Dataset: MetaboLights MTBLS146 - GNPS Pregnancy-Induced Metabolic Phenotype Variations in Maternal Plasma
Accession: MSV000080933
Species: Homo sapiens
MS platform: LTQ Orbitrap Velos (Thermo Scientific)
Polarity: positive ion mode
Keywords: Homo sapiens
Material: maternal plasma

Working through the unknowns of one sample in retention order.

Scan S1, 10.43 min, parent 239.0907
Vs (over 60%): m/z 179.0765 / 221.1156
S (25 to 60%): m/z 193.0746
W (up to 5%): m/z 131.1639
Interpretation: Best ion formula, uncertain: C12H15O5+. A better scan would help confirm this. Some main peaks are unassigned, so the spectrum may be mixed.

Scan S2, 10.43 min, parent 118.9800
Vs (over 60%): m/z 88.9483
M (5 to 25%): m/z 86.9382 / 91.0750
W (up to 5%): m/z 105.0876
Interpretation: Likely inorganic or metal-containing ion. A better scan would help confirm this. Confidence 0.78.

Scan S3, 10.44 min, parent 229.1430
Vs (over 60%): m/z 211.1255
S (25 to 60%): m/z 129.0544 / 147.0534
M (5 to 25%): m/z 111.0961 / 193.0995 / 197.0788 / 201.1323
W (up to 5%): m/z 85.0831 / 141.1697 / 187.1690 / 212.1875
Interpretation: Best ion formula, uncertain: C12H21O4+. A better scan would help confirm this. Some main peaks are unassigned, so the spectrum may be mixed.

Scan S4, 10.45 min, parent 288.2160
Vs (over 60%): m/z 229.2154 [C14H29O2+ (CHNO2 lost)]
S (25 to 60%): m/z 85.0675
M (5 to 25%): m/z 127.1402
Interpretation: The ion is C15H30NO4+. A better scan would help confirm this. Confidence 0.96.

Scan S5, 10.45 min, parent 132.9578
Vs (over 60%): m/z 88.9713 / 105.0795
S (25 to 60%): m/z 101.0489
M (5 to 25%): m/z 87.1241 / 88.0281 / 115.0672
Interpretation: Likely inorganic or metal-containing ion. A better scan would help confirm this. Confidence 0.59.

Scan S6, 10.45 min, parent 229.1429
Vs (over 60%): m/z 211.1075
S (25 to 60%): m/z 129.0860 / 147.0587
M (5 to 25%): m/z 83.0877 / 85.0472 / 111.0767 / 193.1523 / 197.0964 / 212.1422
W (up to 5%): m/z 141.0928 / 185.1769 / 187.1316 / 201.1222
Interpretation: Best ion formula, uncertain: C12H21O4+. A better scan would help confirm this. Some main peaks are unassigned, so the spectrum may be mixed.

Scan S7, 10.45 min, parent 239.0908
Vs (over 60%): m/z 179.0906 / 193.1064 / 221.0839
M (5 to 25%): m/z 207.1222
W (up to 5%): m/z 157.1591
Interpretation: The ion is C12H15O5+. A better scan would help confirm this.

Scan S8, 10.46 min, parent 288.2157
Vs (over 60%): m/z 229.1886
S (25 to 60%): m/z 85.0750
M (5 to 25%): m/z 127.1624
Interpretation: The ion is C15H30NO4+. A better scan would help confirm this. Some main peaks are unassigned, so the spectrum may be mixed.

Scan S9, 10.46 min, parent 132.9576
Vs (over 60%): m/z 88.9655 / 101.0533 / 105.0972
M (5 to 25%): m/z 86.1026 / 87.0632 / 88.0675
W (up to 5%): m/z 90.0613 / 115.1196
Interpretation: Likely inorganic or metal-containing ion. A better scan would help confirm this. Confidence 0.77.

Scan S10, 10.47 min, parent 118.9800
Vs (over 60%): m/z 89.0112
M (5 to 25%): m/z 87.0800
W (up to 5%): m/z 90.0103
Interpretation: Likely inorganic or metal-containing ion. A better scan would help confirm this. Confidence 0.78.

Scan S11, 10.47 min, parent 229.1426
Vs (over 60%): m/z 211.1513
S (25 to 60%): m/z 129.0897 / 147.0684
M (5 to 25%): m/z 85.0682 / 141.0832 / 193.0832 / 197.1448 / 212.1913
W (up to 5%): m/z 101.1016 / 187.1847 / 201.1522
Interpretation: Best ion formula, uncertain: C12H21O4+. A better scan would help confirm this. Some main peaks are unassigned, so the spectrum may be mixed.

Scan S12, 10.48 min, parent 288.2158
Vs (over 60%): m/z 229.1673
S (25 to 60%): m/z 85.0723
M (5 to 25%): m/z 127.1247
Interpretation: The ion is C15H30NO4+. A better scan would help confirm this. Confidence 0.97.

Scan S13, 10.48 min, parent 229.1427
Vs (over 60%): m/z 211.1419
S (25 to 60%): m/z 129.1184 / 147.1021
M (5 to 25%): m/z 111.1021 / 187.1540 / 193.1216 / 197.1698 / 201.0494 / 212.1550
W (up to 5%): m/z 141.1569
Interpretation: Best ion formula, uncertain: C12H21O4+. A better scan would help confirm this. Some main peaks are unassigned, so the spectrum may be mixed.

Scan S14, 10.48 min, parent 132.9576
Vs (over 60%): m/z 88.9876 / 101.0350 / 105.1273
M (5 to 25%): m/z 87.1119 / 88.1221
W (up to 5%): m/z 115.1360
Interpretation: Likely inorganic or metal-containing ion. A better scan would help confirm this. Confidence 0.73.

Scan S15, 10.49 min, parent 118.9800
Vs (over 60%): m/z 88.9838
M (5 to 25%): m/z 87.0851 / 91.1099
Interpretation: Likely inorganic or metal-containing ion. A better scan would help confirm this. Confidence 0.78.
